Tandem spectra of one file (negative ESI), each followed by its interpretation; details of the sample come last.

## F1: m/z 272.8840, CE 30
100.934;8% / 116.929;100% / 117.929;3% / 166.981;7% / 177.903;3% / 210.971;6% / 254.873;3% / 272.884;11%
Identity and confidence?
Reads as inorganic or metal-containing ion. The spectrum may be mixed. RT 326 s.

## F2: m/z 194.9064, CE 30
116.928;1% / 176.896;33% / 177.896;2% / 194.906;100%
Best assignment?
Reads as inorganic or metal-containing ion. RT 326 s.

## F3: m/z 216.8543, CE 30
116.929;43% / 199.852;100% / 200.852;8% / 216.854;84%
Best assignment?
Reads as inorganic or metal-containing ion. RT 326 s.

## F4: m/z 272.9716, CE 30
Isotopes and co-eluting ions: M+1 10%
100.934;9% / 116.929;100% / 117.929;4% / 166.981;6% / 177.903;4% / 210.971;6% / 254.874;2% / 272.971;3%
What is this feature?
Reads as inorganic or metal-containing ion. RT 326 s.

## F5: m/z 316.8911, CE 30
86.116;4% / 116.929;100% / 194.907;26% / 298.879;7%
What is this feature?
Reads as inorganic or metal-containing ion. RT 326 s.

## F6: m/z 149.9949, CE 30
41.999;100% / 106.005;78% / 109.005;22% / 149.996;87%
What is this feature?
C5N3O3-; most likely C5HN3O3 as [M-H]-. No structure assigned. RT 327 s.

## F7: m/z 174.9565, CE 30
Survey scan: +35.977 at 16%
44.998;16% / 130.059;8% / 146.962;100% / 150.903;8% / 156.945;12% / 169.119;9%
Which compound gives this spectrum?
Neutral losses: H2O to 156.945, CO to 146.962. Formula: undetermined. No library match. RT 327 s.

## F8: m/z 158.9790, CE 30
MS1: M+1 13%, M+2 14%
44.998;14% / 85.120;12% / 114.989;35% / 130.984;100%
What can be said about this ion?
Likely magnesium adduct ion: MgC3H3O6-. RT 327 s.

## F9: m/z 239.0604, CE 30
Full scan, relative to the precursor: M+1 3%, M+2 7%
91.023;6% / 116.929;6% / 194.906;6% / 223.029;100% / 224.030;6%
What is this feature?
Ranked ion formulas (unconfirmed): C8H15O6S- 0.67. If right, neutral C8H16O6S, [M-H]-. If C8H15O6S-: main product ions: 223.029 C7H11O6S-, 91.023 C3H7OS-. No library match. RT 327 s.

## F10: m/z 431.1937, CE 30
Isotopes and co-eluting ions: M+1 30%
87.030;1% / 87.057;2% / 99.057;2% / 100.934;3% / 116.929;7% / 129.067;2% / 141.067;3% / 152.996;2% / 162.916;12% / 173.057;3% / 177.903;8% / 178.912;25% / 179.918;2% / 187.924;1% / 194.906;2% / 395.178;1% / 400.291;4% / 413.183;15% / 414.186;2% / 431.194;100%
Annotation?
Neutral losses: H2O to 413.183. Formula: undetermined. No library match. RT 328 s.

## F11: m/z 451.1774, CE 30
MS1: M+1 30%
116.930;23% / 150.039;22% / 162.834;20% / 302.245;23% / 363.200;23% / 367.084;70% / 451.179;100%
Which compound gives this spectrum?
Best ion formula, uncertain: C26H27O7-. RT 328 s.

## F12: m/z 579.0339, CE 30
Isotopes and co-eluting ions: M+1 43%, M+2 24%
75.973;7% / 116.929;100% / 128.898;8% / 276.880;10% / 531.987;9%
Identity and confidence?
Reads as inorganic or metal-containing ion. RT 328 s.

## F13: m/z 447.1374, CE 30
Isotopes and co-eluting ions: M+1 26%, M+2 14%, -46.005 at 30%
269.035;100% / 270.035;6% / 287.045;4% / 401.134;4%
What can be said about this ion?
Ranked ion formulas (unconfirmed): C16H23N4O11- 0.66. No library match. RT 329 s.

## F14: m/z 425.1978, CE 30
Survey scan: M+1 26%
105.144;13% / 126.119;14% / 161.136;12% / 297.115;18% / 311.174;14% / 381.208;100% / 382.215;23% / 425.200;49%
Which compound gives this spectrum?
Best ion formula, uncertain: C25H29O6-. RT 329 s.
Assigned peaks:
- 297.115 C18H17O4-
- 381.208 C24H29O4- (loss of CO2)
- 425.200 C25H29O6- (precursor)

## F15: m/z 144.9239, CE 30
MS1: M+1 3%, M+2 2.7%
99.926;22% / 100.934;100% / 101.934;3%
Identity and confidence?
Reads as inorganic or metal-containing ion. This scan alone may not settle the call. RT 329 s.

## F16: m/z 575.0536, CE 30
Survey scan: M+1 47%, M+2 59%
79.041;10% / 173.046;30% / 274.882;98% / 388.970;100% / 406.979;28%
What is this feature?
Reads as inorganic or metal-containing ion. RT 329 s.

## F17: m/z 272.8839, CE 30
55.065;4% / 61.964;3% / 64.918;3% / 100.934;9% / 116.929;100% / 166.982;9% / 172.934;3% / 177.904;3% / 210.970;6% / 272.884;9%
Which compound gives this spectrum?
Reads as inorganic or metal-containing ion. The spectrum may be mixed. RT 330 s.

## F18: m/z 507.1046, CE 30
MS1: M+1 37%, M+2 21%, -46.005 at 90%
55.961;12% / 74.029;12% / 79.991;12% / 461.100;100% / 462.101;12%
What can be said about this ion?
Neutral losses: CH2O2 to 461.100. Ranked ion formulas (unconfirmed): C29H17ClFN4O2- 0.09. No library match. RT 330 s.

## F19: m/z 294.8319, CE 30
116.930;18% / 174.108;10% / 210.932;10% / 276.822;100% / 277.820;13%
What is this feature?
Reads as inorganic or metal-containing ion. RT 330 s.

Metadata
MS platform: Thermo Orbitrap Exploris 120
Strain: isolate FR1
Material: sterilized milk culture
Group: thermophile
Method: negative ion mode
Treatment: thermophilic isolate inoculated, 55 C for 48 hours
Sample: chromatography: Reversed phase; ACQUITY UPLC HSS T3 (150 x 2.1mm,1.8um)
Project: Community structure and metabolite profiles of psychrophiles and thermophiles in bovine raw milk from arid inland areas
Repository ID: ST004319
